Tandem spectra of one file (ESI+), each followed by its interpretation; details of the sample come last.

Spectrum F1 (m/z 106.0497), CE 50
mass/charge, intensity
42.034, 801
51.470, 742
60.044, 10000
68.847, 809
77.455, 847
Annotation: [M+H]+ of C3H7NO3; best candidate, uncertain: SERINE, NC(CO)C(=O)O. Class: Carboxylic acids and derivatives. Confidence 0.51. Eluted at 15.1 min.
Annotated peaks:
m/z 42.034 C2H4N+ loss of CH2O2 + H2O
m/z 60.044 C2H6NO+ loss of CH2O2
Chance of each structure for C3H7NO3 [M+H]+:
SERINE, NC(CO)C(=O)O (0.51)
none of these (0.49)

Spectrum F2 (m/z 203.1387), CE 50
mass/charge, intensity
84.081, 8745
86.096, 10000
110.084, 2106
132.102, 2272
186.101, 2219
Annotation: C9H19N2O3+; most likely C9H18N2O3 as [M+H]+. No structure assigned. Class: Carboxylic acids and derivatives. Confidence 0.74. Eluted at 15.1 min.
Annotated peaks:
m/z 84.081 C5H10N+
m/z 86.096 C5H12N+
m/z 132.102 C6H14NO2+ loss of C3H5NO
Chance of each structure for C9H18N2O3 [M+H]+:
Ala-Ile, CCC(C)C(NC(=O)C(C)N)C(=O)O (0.30)
Ala-Leu, CC(C)CC(NC(=O)C(C)N)C(=O)O (0.04)
none of these (0.66)

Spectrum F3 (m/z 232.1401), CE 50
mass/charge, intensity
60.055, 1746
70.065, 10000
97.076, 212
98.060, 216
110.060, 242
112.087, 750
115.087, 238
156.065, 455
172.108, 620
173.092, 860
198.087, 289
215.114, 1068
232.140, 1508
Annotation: [M+H]+ of C8H17N5O3; a weak lead is Arginylglycine, N=C(N)NCCCC(N)C(=O)NCC(=O)O or something close to it. Confidence 0.64. Eluted at 15.1 min.
Annotated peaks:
m/z 70.065 C4H8N+
m/z 112.087 C5H10N3+
m/z 172.108 C7H14N3O2+ loss of CH4N2O
m/z 173.092 C7H13N2O3+ loss of CH5N3
m/z 215.114 C8H15N4O3+ loss of NH3
m/z 232.140 precursor
Chance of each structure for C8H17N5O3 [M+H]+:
Arginylglycine, N=C(N)NCCCC(N)C(=O)NCC(=O)O (0.64)
none of these (0.36)

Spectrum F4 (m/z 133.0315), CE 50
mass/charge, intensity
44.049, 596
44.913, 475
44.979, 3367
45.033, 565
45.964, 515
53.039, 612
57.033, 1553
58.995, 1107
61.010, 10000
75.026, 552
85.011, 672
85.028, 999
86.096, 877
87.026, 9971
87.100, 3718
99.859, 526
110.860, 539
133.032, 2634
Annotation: C5H9O2S+; most likely C5H8O2S as [M+H]+. No structure assigned. Confidence 0.72. The spectrum may be mixed. Eluted at 15.1 min.
Annotated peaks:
m/z 44.979 CHS+ loss of C4H8O2
m/z 45.033 C2H5O+ loss of C3H4OS
m/z 53.039 C4H5+ loss of CH4O2S
m/z 57.033 C3H5O+ loss of C2H4OS
m/z 58.995 C2H3S+ loss of C3H6O2
m/z 61.010 C2H5S+ loss of C3H4O2
m/z 75.026 C3H7S+ loss of C2H2O2
m/z 85.011 C4H5S+ loss of CH4O2
m/z 85.028 C4H5O2+ loss of CH4S
m/z 87.026 C4H7S+ loss of CH2O2
m/z 133.032 precursor
Chance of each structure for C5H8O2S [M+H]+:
3-methylsulfanyloxolan-2-one, CSC1CCOC1=O (0.19)
none of these (0.81)

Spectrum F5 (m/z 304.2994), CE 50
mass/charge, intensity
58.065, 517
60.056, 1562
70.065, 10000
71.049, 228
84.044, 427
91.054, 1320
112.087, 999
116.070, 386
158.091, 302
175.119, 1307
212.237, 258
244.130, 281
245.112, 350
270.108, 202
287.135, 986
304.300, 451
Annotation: [M]+ of C21H38N; a weak lead is Benzododecinium, CCCCCCCCCCCC[N+](C)(C)Cc1ccccc1 or something close to it. Confidence 0.68. The spectrum may be mixed. Eluted at 15.1 min.
Annotated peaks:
m/z 58.065 C3H8N+
m/z 70.065 C4H8N+
m/z 91.054 C7H7+
m/z 304.300 precursor
Chance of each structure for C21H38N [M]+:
Benzododecinium, CCCCCCCCCCCC[N+](C)(C)Cc1ccccc1 (0.68)
none of these (0.32)

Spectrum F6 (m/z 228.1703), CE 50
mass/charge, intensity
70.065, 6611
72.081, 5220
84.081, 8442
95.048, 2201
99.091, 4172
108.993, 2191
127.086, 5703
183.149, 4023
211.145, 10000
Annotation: Ion formula C11H22N3O2+; adduct and structure open. Confidence 0.97. Eluted at 15.1 min.
Annotated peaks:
m/z 70.065 C4H8N+
m/z 72.081 C4H10N+
m/z 84.081 C5H10N+
m/z 95.048 C6H7O+
m/z 99.091 C5H11N2+
m/z 127.086 C6H11N2O+
m/z 183.149 C10H19N2O+ loss of CH3NO

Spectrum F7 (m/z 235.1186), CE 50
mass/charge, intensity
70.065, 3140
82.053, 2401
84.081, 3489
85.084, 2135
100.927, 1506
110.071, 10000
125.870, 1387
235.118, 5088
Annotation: [M+H]+ of C11H14N4O2, probably Cyclo(his-pro), O=C1C(Cc2cnc[nH]2)N=C(O)C2CCCN12. Class: Carboxylic acids and derivatives. Confidence 0.87. Eluted at 15.1 min.
Annotated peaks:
m/z 70.065 C4H8N+ pyrrolinium (proline/pyrrolidine immonium)
m/z 84.081 C5H10N+
m/z 110.071 C5H8N3+ histidine immonium
m/z 235.118 precursor
Chance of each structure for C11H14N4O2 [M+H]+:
Cyclo(his-pro), O=C1C(Cc2cnc[nH]2)N=C(O)C2CCCN12 (0.87)
none of these (0.13)

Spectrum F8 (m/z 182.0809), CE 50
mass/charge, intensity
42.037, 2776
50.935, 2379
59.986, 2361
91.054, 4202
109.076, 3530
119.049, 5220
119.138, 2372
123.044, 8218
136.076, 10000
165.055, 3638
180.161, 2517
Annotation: [M+H]+ of C9H11NO3, probably Tyrosine, NC(Cc1ccc(O)cc1)C(=O)O. Class: Carboxylic acids and derivatives. Confidence 0.90. Eluted at 15.1 min.
Annotated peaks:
m/z 91.054 C7H7+ benzyl/tropylium
m/z 119.049 C8H7O+ loss of CH5NO2
m/z 123.044 C7H7O2+ loss of C2H5NO
m/z 136.076 C8H10NO+ tyrosine immonium
m/z 165.055 C9H9O3+ loss of NH3
Chance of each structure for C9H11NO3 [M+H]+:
Tyrosine, NC(Cc1ccc(O)cc1)C(=O)O (0.90)
none of these (0.10)

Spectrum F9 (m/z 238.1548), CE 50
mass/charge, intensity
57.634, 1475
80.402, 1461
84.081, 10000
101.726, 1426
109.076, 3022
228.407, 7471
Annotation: C12H20N3O2+; most likely C12H19N3O2 as [M+H]+. No structure assigned. Confidence 0.82. Eluted at 15.1 min.
Annotated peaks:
m/z 84.081 C5H10N+
m/z 109.076 C6H9N2+

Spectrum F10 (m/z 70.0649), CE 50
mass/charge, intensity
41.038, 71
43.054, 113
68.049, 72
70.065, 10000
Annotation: Ion formula C4H8N+; adduct and structure open. Confidence 0.99. Eluted at 15.1 min.
Annotated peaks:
m/z 41.038 C3H5+ loss of CH3N
m/z 43.054 C3H7+ loss of HCN
m/z 70.065 precursor

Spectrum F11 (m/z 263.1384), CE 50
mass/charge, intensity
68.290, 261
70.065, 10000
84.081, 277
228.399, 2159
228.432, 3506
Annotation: C14H19N2O3+; most likely C14H18N2O3 as [M+H]+. No structure assigned. Confidence 0.75. Eluted at 15.1 min.
Annotated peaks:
m/z 70.065 C4H8N+

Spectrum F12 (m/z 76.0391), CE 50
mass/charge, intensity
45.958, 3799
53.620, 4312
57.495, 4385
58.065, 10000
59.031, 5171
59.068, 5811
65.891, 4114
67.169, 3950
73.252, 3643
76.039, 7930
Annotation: Best ion formula, uncertain: C2H6NO2+. A better scan would help confirm this. Much of the strong signal is not assigned to this ion. Eluted at 15.1 min.

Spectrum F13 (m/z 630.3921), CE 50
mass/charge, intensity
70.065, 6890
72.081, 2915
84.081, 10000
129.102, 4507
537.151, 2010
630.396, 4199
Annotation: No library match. No formula scored well. Low-mass fragments fit 129.102 C6H13N2O+, 84.081 C5H10N+, 72.081 C4H10N+, 70.065 C4H8N+. Possible markers: 84.081 (lysine or pipecolate immonium), 70.065 (proline immonium). Eluted at 15.1 min.

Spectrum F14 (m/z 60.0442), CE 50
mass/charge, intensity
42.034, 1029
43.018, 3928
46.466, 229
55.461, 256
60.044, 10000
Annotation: [M+H]+ of C2H5NO; a weak lead is Acetamide, CC(N)=O or something close to it. Class: Carboximidic acids and derivatives. Confidence 0.52. Eluted at 15.1 min.
Annotated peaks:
m/z 42.034 C2H4N+ loss of H2O
m/z 43.018 C2H3O+ loss of NH3
m/z 60.044 precursor
Chance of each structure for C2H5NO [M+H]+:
Acetamide, CC(N)=O (0.48)
none of these (0.52)

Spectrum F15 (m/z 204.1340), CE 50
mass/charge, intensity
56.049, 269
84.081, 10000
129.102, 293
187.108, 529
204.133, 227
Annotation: [M+H]+ of C8H17N3O3; a weak lead is lysylglycine, NCCCCC(N)C(=O)NCC(=O)O or something close to it. Class: Carboxylic acids and derivatives. Confidence 0.67. Eluted at 15.2 min.
Annotated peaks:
m/z 84.081 C5H10N+
m/z 187.108 C8H15N2O3+ loss of NH3
m/z 204.133 precursor
Chance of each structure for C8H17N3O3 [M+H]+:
lysylglycine, NCCCCC(N)C(=O)NCC(=O)O (0.67)
none of these (0.33)

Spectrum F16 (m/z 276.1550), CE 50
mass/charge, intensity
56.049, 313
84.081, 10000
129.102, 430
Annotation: [M+H]+ of C11H21N3O5; a weak lead is lysylglutamic acid, NCCCCC(N)C(=O)NC(CCC(=O)O)C(=O)O or something close to it. Confidence 0.54. Eluted at 15.2 min.
Annotated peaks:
m/z 84.081 C5H10N+
m/z 129.102 C6H13N2O+
Chance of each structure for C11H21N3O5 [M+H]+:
lysylglutamic acid, NCCCCC(N)C(=O)NC(CCC(=O)O)C(=O)O (0.54)
gamma-Glutamyllysine, NCCCCC(NC(=O)CCC(N)C(=O)O)C(=O)O (0.03)
none of these (0.43)

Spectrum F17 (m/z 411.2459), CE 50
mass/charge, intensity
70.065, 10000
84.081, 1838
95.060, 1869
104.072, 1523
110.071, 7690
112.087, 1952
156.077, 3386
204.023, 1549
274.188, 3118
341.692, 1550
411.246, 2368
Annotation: [M+H]+ of C17H30N8O4; a weak lead is CC(C)C(NC(=O)C(N)CCCN=C(N)N)C(=O)NC(Cc1cnc[nH]1)C(=O)O or something close to it. Class: Polypeptides. Confidence 0.64. Eluted at 15.2 min.
Annotated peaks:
m/z 70.065 C4H8N+
m/z 84.081 C5H10N+
m/z 95.060 C5H7N2+
m/z 110.071 C5H8N3+
m/z 112.087 C5H10N3+
m/z 156.077 C6H10N3O2+
m/z 411.246 precursor
Chance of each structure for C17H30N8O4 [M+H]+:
CC(C)C(NC(=O)C(N)CCCN=C(N)N)C(=O)NC(Cc1cnc[nH]1)C(=O)O (0.64)
none of these (0.36)

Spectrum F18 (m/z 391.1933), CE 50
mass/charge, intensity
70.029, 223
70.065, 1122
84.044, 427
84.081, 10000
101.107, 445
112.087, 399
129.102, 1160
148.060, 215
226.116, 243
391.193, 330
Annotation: Best ion formula, uncertain: C14H27N6O7+. Confidence 0.50. The spectrum may be mixed. Eluted at 15.2 min.
Annotated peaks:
m/z 70.065 C4H8N+
m/z 84.044 C4H6NO+
m/z 84.081 C5H10N+
m/z 101.107 C5H13N2+
m/z 129.102 C6H13N2O+
m/z 391.193 precursor

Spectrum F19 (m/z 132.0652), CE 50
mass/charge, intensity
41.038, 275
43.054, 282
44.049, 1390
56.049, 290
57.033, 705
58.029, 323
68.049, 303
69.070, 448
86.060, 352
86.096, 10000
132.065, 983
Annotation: Ion formula C5H10NO3+; adduct and structure open. Much of the strong signal is not assigned to this ion. The spectrum may be mixed. Eluted at 15.2 min.

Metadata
Species: Escherichia coli
Acquired on: Thermo Orbitrap Exploris 240
Sample: strain: clinical isolate; time: 4 h; treatment: untreated growth control; material: culture supernatant
Data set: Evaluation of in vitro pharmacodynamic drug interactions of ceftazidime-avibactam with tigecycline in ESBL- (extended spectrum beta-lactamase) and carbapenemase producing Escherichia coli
